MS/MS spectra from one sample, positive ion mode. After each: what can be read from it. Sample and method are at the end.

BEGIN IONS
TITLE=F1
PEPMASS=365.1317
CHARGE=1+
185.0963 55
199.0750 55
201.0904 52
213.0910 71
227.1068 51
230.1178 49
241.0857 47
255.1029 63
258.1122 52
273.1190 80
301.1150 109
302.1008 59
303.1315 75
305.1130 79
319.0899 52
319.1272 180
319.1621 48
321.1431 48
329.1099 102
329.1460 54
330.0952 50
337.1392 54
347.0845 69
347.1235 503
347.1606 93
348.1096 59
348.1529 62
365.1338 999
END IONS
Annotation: Likely metal adduct ion. Confidence 0.64. RT = 2.2 min

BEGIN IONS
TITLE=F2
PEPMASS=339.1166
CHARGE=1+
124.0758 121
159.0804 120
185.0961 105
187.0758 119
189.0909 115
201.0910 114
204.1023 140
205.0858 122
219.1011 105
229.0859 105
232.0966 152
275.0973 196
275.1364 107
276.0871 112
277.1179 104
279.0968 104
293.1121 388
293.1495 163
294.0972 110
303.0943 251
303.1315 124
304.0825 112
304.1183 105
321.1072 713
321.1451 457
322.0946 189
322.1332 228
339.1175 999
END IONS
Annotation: C15H19N2O7+; most likely C15H18N2O7 as [M+H]+. No structure assigned. Confidence 0.85. RT = 2.2 min.
Peaks:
124.0758 C7H10NO+
159.0804 C11H11O+
185.0961 C13H13O+
187.0758 C12H11O2+
189.0909 C12H13O2+
201.0910 C13H13O2+
204.1023 C12H14NO2+
205.0858 C12H13O3+
219.1011 C13H15O3+
229.0859 C14H13O3+
232.0966 C13H14NO3+
276.0871 C14H14NO5+ loss of CH5NO2
277.1179 C14H17N2O4+ loss of CH2O3
279.0968 C13H15N2O5+ loss of C2H4O2
293.1121 C14H17N2O5+ loss of CH2O2
294.0972 C14H16NO6+ loss of CH3NO
304.0825 C15H14NO6+ loss of H2O + NH3
321.1072 C15H17N2O6+ loss of H2O
339.1175 C15H19N2O7+ precursor

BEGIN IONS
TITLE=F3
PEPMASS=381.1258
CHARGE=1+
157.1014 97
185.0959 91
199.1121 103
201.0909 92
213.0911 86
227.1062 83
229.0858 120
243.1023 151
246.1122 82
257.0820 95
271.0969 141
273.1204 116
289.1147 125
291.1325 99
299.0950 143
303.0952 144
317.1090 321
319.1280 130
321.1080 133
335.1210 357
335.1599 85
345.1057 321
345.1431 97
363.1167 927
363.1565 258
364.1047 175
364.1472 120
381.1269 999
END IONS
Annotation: Precursor loses 2 H2O to 345.1057, CH2O2 to 335.1210, CH2O2 + H2O to 317.1090. Low-mass fragments fit 157.1014 C12H13+. RT = 2.2 min

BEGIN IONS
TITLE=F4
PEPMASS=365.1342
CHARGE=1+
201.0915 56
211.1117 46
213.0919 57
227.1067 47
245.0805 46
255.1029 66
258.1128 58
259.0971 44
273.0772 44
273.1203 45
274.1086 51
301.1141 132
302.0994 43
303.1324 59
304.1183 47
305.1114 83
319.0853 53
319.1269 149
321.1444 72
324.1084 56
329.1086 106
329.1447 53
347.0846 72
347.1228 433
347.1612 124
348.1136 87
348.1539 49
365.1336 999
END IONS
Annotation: Ion formula probably C17H21N2O7+. This ion alone may not settle the call. RT = 2.2 min

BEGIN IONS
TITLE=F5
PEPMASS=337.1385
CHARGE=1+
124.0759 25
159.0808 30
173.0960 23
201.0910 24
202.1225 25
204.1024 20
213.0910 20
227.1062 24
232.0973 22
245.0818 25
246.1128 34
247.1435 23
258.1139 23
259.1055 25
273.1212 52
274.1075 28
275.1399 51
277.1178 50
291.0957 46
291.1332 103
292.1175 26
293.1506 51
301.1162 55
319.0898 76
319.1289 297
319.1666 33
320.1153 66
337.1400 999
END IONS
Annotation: Ion formula probably C16H21N2O6+. Confidence 0.85. RT = 2.2 min.
Peaks:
124.0759 C7H10NO+
159.0808 C11H11O+
173.0960 C12H13O+
201.0910 C13H13O2+
202.1225 C13H16NO+
204.1024 C12H14NO2+
213.0910 C14H13O2+
227.1062 C15H15O2+
232.0973 C13H14NO3+
245.0818 C14H13O4+ loss of C2H8N2O2
246.1128 C14H16NO3+ loss of C2H5NO3
247.1435 C14H19N2O2+ loss of C2H2O4
273.1212 C12H19NO6+•
274.1075 C15H16NO4+ loss of CH5NO2
275.1399 C15H19N2O3+ loss of CH2O3
277.1178 C14H17N2O4+ loss of C2H4O2
291.1332 C15H19N2O4+ loss of CH2O2
292.1175 C15H18NO5+ loss of CH3NO
293.1506 C15H21N2O4+ loss of CO2
319.1289 C16H19N2O5+ loss of H2O
337.1400 C16H21N2O6+ precursor

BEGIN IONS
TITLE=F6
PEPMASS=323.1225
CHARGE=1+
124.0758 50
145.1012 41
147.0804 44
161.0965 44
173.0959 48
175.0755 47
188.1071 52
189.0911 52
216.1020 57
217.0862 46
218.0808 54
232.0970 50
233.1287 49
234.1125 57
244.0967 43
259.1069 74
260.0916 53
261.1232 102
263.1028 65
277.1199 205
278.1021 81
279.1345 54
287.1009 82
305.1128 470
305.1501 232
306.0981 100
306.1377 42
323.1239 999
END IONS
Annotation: The ion is C15H19N2O6+. This scan alone may not settle the call. Confidence 0.97. RT = 2.2 min.
Peaks:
124.0758 C7H10NO+
145.1012 C11H13+
147.0804 C10H11O+
161.0965 C11H13O+
173.0959 C12H13O+
175.0755 C11H11O2+
188.1071 C12H14NO+
189.0911 C12H13O2+
216.1020 C13H14NO2+
217.0862 C13H13O3+
218.0808 C12H12NO3+
232.0970 C13H14NO3+ loss of C2H5NO3
233.1287 C13H17N2O2+ loss of C2H2O4
234.1125 C13H16NO3+ loss of C2H3NO3
244.0967 C14H14NO3+ loss of CH5NO3
259.1069 C14H15N2O3+ loss of CH2O2 + H2O
260.0916 C14H14NO4+ loss of CH5NO2
261.1232 C14H17N2O3+ loss of CH2O3
263.1028 C13H15N2O4+ loss of C2H4O2
278.1021 C14H16NO5+ loss of CH3NO
279.1345 C14H19N2O4+ loss of CO2
305.1128 C15H17N2O5+ loss of H2O
306.0981 C15H16NO6+ loss of NH3
323.1239 C15H19N2O6+ precursor

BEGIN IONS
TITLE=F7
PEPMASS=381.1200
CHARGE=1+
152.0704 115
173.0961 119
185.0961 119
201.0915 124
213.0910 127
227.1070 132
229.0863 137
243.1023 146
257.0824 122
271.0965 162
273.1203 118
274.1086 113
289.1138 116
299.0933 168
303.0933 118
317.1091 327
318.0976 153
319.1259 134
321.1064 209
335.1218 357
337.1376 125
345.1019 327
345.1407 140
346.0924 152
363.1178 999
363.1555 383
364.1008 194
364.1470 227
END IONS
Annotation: Low-mass fragments fit 152.0704 C8H10NO2+. RT = 2.2 min

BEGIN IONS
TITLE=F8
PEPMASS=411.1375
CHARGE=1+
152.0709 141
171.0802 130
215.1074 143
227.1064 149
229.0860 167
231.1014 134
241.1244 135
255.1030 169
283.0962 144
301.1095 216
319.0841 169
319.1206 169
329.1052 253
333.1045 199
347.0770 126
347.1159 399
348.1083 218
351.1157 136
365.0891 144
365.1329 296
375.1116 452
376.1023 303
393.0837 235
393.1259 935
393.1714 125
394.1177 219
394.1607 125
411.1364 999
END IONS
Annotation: Precursor loses H2O to 393.1259, CH2O2 to 365.1329, C2H4O2 to 351.1157. Low-mass fragments fit 152.0709 C8H10NO2+. RT = 2.2 min

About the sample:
Source given for the study: environmental samples
Instrument: Q Exactive
Preparation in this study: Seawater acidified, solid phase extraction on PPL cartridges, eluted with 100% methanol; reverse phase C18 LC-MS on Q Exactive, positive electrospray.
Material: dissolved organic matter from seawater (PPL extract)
Extract: solid phase extraction (PPL), methanol
Method: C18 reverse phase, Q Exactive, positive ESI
Title: Lab ETNP 2017 and 2018
Keywords: DOM, marine metabolomes
Accession: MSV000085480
